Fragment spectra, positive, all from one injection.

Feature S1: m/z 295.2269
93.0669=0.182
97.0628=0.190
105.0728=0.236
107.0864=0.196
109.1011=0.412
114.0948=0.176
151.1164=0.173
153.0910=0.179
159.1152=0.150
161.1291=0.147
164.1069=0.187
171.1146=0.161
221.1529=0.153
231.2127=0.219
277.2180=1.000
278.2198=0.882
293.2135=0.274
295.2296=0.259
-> Composition C18H31O3+; not identified further. Eluted at 369 s.

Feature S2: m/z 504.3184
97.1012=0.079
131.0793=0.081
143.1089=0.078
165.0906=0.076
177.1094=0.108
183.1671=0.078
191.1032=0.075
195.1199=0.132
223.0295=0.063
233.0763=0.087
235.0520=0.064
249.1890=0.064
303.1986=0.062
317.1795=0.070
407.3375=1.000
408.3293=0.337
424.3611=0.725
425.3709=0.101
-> Best ion formula, uncertain: C22H50NO9S+. A better scan would help confirm this. Confidence 0.73. Eluted at 365 s.
Fragment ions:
- 408.3293 = C21H46NO6+
- 407.3375 = C22H47O6+
- 249.1890 = C13H29O2S+
- 195.1199 = C12H19S+
- 165.0906 = C10H13O2+
- 97.1012 = C7H13+

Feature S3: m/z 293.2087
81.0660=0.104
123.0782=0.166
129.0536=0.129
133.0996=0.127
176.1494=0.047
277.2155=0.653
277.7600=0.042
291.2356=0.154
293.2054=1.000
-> Candidate ion formulas, none certain: C18H29O3+ (score 0.20, explains 50%). Eluted at 373 s.

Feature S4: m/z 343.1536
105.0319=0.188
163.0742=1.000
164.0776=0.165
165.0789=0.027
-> Tentatively Di(propylene glycol) dibenzoate, CC(COCC(C)OC(=O)c1ccccc1)OC(=O)c1ccccc1 (C20H22O5, [M+H]+). A better scan would help confirm this. Confidence 0.51. Eluted at 369 s.
Candidates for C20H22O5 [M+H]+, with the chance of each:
- Di(propylene glycol) dibenzoate, CC(COCC(C)OC(=O)c1ccccc1)OC(=O)c1ccccc1: 0.51
- 2-(2-benzoyloxypropoxy)propyl benzoate, CC(COC(=O)c1ccccc1)OCC(C)OC(=O)c1ccccc1: 0.07
- 3-(3-benzoyloxypropoxy)propyl benzoate, O=C(OCCCOCCCOC(=O)c1ccccc1)c1ccccc1: 0.06
- something else: 0.36
Fragment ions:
- 163.0742 = C10H11O2+

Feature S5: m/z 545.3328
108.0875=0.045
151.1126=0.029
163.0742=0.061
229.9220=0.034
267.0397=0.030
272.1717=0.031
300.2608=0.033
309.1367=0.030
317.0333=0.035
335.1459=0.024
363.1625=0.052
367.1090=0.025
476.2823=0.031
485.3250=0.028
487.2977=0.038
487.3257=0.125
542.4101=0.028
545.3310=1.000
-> Best ion formula, uncertain: C26H50NaO10+. A better scan would help confirm this. Eluted at 381 s.

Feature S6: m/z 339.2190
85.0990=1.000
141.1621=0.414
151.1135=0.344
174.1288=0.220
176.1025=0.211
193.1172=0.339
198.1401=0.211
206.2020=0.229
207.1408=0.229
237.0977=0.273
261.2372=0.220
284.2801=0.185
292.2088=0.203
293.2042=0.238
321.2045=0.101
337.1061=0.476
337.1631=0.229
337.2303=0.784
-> Best ion formula, uncertain: C16H35O5S+. A better scan would help confirm this. Some main peaks are unassigned, so the spectrum may be mixed. Eluted at 386 s.

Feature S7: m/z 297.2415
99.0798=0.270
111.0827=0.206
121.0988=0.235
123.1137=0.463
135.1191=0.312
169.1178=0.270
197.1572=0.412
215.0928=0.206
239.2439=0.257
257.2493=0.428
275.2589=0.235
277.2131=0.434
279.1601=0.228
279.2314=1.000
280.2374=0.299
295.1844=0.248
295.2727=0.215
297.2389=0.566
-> Losses from the precursor: H2O to 279.2314. Eluted at 383 s.

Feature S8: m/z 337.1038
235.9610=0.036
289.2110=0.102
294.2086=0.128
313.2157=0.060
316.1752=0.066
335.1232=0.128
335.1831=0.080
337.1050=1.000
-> Best ion formula, uncertain: C18H18NaO5+. Another ion of the same compound would help confirm this. Eluted at 375 s.

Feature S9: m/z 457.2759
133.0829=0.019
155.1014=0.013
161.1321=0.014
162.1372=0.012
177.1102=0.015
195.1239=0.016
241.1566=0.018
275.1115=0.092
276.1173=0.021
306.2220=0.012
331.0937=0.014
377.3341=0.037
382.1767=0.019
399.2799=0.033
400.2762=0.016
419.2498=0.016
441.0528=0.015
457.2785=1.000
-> Likely formula C22H42O8 ([M+Na]+, ion C22H42NaO8+). Eluted at 381 s.

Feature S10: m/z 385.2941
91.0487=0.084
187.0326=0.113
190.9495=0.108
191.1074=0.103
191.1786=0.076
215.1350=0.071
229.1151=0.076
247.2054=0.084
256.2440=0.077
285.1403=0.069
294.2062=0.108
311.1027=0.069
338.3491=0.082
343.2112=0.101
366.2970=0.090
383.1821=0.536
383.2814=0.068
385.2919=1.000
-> Best ion formula, uncertain: C20H42NaO5+. Another ion of the same compound would help confirm this. Eluted at 385 s.

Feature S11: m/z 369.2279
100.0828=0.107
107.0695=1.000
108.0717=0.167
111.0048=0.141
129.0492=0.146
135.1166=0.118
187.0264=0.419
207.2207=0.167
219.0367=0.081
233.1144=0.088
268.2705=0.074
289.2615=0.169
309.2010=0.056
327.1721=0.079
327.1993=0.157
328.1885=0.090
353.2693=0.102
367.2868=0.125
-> Likely formula C17H36O6S ([M+H]+, ion C17H37O6S+). Class: Organic sulfuric acids and derivatives. A better scan would help confirm this. Confidence 0.78. Eluted at 375 s.
Candidates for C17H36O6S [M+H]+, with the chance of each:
- 2-(2-tridecoxyethoxy)ethyl hydrogen sulfate, CCCCCCCCCCCCCOCCOCCOS(=O)(=O)O: 0.33
- 2-(2-tridecan-2-yloxyethoxy)ethyl hydrogen sulfate, CCCCCCCCCCCC(C)OCCOCCOS(=O)(=O)O: 0.09
- something else: 0.58
Fragment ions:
- 187.0264 = C4H11O6S+
- 135.1166 = C10H15+
- 107.0695 = C4H11O3+

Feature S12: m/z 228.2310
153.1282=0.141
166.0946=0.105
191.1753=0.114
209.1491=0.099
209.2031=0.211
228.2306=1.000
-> Best ion formula, uncertain: C14H30NO+. A better scan would help confirm this. Eluted at 385 s.

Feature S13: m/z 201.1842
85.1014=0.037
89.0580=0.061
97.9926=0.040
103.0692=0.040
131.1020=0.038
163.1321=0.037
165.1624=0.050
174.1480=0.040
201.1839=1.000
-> Likely formula C12H24O2 ([M+H]+, ion C12H25O2+). Eluted at 377 s.

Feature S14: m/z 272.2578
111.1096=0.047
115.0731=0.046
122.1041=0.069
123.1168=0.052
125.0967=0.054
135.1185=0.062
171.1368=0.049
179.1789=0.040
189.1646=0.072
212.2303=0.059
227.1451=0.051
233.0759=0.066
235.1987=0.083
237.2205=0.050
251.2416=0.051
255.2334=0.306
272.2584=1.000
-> Composition C16H34NO2+; not identified further. Eluted at 365 s.

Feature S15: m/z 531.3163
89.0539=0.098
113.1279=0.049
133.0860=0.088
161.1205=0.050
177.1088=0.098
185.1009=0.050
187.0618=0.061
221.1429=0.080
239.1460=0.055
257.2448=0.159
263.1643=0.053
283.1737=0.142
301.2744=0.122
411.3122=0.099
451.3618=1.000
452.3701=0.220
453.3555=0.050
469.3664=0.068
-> Best ion formula, uncertain: C24H51O10S+. A better scan would help confirm this. Confidence 0.73. Eluted at 368 s.
Candidates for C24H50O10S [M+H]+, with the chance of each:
- CCCCCCCCCCCCOCCOCCOCCOCCOCCOCCOS(=O)(=O)O: 0.24
- something else: 0.76
Fragment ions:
- 451.3618 = C24H51O7+
- 301.2744 = C18H37O3+
- 263.1643 = C16H23O3+
- 239.1460 = C14H23OS+
- 133.0860 = C6H13O3+

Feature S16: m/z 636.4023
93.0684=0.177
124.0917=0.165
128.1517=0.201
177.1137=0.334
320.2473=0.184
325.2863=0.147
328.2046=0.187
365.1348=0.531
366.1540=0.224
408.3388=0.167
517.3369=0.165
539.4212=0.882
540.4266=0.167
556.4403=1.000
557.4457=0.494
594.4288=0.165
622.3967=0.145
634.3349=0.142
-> Best ion formula, uncertain: C28H62NO12S+. A better scan would help confirm this. Eluted at 373 s.

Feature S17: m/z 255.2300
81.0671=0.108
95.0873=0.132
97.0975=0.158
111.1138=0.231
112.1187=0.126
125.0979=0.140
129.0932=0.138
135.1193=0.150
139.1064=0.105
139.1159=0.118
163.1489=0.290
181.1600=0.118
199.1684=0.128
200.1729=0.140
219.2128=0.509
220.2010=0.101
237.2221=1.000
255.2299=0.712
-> Likely formula C16H30O2 ([M+H]+, ion C16H31O2+). Eluted at 363 s.

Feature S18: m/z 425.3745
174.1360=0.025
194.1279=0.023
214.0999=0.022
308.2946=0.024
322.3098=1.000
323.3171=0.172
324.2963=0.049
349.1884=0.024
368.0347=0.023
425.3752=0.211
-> [M+H]+ of C25H48N2O3; a weak lead is CCCCCCCCC=CCCCCCCCC(=O)NCCC[N+](C)(C)CC(=O)[O-] or something close to it. Confidence 0.61. Eluted at 361 s.
Candidates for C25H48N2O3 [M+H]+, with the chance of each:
- CCCCCCCCC=CCCCCCCCC(=O)NCCC[N+](C)(C)CC(=O)[O-]: 0.61
- something else: 0.39
Fragment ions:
- 425.3752 = precursor
- 322.3098 = C21H40NO+

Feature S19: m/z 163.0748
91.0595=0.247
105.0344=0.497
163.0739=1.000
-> Best ion formula, uncertain: C10H11O2+. Confidence 0.62. Eluted at 359 s.
Candidates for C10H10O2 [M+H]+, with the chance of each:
- Allyl benzoate, C=CCOC(=O)c1ccccc1: 0.14
- something else: 0.86
Fragment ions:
- 163.0739 = precursor
- 105.0344 = C7H5O+

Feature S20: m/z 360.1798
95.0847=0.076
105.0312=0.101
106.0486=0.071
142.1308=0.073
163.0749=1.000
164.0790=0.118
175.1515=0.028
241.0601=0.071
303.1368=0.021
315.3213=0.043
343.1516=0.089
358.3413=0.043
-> [M+NH4]+ of C20H22O5; probably Di(propylene glycol) dibenzoate, CC(COCC(C)OC(=O)c1ccccc1)OC(=O)c1ccccc1 or a near isomer. Class: Benzene and substituted derivatives. A better scan would help confirm this. Confidence 0.79. Eluted at 372 s.
Candidates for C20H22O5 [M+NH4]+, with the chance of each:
- Di(propylene glycol) dibenzoate, CC(COCC(C)OC(=O)c1ccccc1)OC(=O)c1ccccc1: 0.46
- 2-(2-benzoyloxypropoxy)propyl benzoate, CC(COC(=O)c1ccccc1)OCC(C)OC(=O)c1ccccc1: 0.19
- 2-(1-benzoyloxypropan-2-yloxy)propyl benzoate, CC(COC(=O)c1ccccc1)OC(C)COC(=O)c1ccccc1: 0.09
- 3-(3-benzoyloxypropoxy)propyl benzoate, O=C(OCCCOCCCOC(=O)c1ccccc1)c1ccccc1: 0.08
- something else: 0.18
Fragment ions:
- 343.1516 = C20H23O5+
- 163.0749 = C10H11O2+
- 95.0847 = C7H11+

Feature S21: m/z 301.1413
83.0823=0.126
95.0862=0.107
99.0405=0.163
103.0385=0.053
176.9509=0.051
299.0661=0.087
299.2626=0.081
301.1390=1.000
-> Best ion formula, uncertain: C16H22NaO4+. A better scan would help confirm this. Eluted at 380 s.

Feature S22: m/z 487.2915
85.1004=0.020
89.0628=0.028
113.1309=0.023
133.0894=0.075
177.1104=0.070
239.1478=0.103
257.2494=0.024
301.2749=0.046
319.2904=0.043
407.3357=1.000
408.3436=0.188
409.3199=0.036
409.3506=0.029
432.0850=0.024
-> Best ion formula, uncertain: C22H47O9S+. Another ion of the same compound would help confirm this. Confidence 0.70. Eluted at 366 s.
Fragment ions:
- 407.3357 = C22H47O6+
- 301.2749 = C18H37O3+
- 177.1104 = C8H17O4+

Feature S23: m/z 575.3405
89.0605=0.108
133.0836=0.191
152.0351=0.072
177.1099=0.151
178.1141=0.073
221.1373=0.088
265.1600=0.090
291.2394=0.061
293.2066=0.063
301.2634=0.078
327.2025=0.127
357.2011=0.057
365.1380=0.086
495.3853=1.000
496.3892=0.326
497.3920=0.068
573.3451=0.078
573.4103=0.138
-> Best ion formula, uncertain: C26H55O11S+. A better scan would help confirm this. Confidence 0.72. Eluted at 372 s.
Candidates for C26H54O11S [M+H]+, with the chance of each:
- CCCCCCCCCCCCOCCOCCOCCOCCOCCOCCOCCOS(=O)(=O)O: 0.24
- something else: 0.76
Fragment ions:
- 495.3853 = C26H55O8+
- 327.2025 = C14H31O8+
- 89.0605 = C4H9O2+

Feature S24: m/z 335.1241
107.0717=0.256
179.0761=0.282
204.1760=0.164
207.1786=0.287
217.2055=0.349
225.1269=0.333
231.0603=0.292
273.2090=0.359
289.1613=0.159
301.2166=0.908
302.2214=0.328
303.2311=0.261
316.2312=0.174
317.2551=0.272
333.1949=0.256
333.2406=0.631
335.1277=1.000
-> Composition C19H20NaO4+; not identified further. Another ion of the same compound would help confirm this. Some main peaks are unassigned, so the spectrum may be mixed. Eluted at 378 s.

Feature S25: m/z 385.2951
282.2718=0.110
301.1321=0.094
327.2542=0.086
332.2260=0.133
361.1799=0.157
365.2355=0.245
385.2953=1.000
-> Best ion formula, uncertain: C20H42NaO5+. Another ion of the same compound would help confirm this. Eluted at 360 s.

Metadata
Organism: Homo sapiens
Instrument: maXis
Preparation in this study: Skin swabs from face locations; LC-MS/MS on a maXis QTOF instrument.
Sample: time: day 14, 24 hours after use; treatment: Colgate facial cleanser; material: facial skin swab
Study: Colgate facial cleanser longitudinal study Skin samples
Keywords: Facial cleanser, skin, temporal
